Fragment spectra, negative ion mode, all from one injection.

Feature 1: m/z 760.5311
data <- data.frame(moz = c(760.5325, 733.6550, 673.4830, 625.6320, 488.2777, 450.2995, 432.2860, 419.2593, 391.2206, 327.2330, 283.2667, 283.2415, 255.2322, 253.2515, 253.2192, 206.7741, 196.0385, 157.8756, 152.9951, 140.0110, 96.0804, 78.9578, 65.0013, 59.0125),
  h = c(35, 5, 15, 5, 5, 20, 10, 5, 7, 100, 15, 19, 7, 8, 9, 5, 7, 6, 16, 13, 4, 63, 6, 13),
  annotation = c("C44H75NO7P- (precursor)", NA, NA, NA, "C24H43NO7P-", "C22H45NO6P-", NA, NA, NA, "C22H31O2-", NA, NA, "C16H31O2-", NA, NA, NA, "C5H11NO5P-", NA, "C3H6O5P-", "C2H7NO4P-", NA, NA, NA, NA))
Ion formula probably C44H75NO7P-. Observed at 5.9 min. Collision energy 40.

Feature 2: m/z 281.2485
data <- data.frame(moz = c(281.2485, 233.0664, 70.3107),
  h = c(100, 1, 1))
Ion formula probably C18H33O2-. A better scan would help confirm this. Observed at 5.9 min. Collision energy 40.

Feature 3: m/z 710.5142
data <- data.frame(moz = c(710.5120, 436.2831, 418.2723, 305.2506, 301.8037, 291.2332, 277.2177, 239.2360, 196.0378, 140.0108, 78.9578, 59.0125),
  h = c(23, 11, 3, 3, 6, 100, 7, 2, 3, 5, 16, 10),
  annotation = c("C40H73NO7P- (precursor)", "C21H43NO6P-", NA, NA, NA, "C19H31O2-", "C18H29O2-", NA, NA, "C2H7NO4P-", NA, NA))
Ion formula probably C40H73NO7P-. Observed at 5.9 min. Collision energy 40.

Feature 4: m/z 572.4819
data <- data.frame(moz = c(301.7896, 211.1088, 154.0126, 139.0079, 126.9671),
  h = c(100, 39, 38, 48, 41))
Ion formula probably C34H67ClNO3-. Another ion of the same compound would help confirm this. Some main peaks are unassigned, so the spectrum may be mixed. Observed at 5.9 min. Collision energy 40.

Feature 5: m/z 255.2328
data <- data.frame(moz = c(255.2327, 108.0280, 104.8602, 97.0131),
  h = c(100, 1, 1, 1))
Ion formula probably C16H31O2-. A better scan would help confirm this. Observed at 5.9 min. Collision energy 40.

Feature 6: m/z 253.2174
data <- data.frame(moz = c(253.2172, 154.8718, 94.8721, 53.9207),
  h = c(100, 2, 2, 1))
Ion formula probably C16H29O2-. A better scan would help confirm this. Observed at 6.0 min. Collision energy 40.

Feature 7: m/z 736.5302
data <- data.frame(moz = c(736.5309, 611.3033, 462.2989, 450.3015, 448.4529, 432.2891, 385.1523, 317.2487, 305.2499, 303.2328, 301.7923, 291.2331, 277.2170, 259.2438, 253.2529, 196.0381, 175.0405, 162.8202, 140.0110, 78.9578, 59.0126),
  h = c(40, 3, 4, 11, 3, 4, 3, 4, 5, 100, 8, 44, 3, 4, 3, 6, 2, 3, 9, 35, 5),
  annotation = c("C42H75NO7P- (precursor)", NA, "C23H45NO6P-", NA, NA, "C22H43NO5P-", NA, "C21H33O2-", NA, "C20H31O2-", NA, "C19H31O2-", NA, "C19H31-", NA, "C5H11NO5P-", NA, NA, "C2H7NO4P-", NA, NA))
Ion formula probably C42H75NO7P-. Observed at 6.0 min. Collision energy 40.

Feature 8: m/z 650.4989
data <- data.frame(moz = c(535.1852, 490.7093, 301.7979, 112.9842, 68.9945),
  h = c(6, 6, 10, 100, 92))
The ion is C36H69NNaO7-. Another ion of the same compound would help confirm this. Observed at 6.0 min. Collision energy 40.

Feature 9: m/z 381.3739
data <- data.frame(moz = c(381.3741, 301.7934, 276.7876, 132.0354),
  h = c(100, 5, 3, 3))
Ion formula probably C25H49O2-. A better scan would help confirm this. Observed at 6.0 min. Collision energy 40.

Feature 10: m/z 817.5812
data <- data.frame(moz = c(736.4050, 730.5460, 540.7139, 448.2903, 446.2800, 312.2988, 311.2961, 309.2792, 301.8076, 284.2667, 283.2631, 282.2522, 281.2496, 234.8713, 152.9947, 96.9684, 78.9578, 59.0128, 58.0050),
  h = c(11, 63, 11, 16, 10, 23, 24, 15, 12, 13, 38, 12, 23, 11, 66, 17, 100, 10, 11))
The ion is C44H83NO10P-. The selected precursor is its M+1 isotope peak. Observed at 6.0 min. Collision energy 40.

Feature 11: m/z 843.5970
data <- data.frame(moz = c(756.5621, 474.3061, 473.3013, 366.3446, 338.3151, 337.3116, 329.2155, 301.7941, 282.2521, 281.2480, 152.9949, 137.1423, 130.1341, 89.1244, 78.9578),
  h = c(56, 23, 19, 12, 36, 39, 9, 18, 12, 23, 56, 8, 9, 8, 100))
The ion is C46H85NO10P-. The selected precursor is its M+1 isotope peak. Observed at 6.0 min. Collision energy 40.

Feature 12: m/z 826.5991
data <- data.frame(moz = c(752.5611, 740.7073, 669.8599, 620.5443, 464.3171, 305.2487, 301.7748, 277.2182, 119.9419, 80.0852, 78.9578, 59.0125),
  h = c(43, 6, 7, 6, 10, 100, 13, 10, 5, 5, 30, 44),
  annotation = c("C43H79NO7P- (C3H6O2 lost)", NA, NA, NA, NA, "C20H33O2-", NA, NA, NA, NA, NA, NA))
Likely the lipid PC O-36:4 (C44H82NO7P, [M+CH3COO]-). Confidence 0.79. Observed at 6.0 min. Collision energy 40.

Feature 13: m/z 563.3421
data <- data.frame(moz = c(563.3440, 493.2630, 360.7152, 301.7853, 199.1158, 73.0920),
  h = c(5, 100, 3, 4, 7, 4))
No confident formula. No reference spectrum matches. Observed at 6.0 min. Collision energy 40.

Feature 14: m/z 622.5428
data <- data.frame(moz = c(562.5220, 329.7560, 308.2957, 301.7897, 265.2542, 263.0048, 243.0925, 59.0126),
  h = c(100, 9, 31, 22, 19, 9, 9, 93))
The ion is C38H72NO5-. Observed at 6.1 min. Collision energy 40.

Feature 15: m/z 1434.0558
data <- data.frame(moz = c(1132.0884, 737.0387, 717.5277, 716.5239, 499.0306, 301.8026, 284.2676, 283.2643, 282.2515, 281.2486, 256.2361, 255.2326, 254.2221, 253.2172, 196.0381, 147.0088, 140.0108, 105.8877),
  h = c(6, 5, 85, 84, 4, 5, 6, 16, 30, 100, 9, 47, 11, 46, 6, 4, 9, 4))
The ion is C78H151N2O16P2-. Another ion of the same compound would help confirm this. Some main peaks are unassigned, so the spectrum may be mixed. Observed at 6.1 min. Collision energy 40.

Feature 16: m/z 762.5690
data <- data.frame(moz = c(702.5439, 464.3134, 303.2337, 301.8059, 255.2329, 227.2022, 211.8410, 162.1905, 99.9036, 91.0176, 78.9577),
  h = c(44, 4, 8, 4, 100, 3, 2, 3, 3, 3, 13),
  annotation = c("C39H77NO7P- (C2H4O2 lost)", "C23H47NO6P-", NA, NA, "C16H31O2-", NA, NA, NA, NA, NA, NA))
C41H81NO9P-; most likely C40H80NO7P as [M+HCOO]-. No structure assigned. Class: Glycerophospholipids. Confidence 0.73. Observed at 6.1 min. Collision energy 40.

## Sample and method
Organism or sample type: Homo sapiens
Instrument: Thermo Q Exactive HF hybrid Orbitrap
Strain: A549
Treatment: mock infection (DMEM only)
Material: A549 cells
Time: 4 days
Title: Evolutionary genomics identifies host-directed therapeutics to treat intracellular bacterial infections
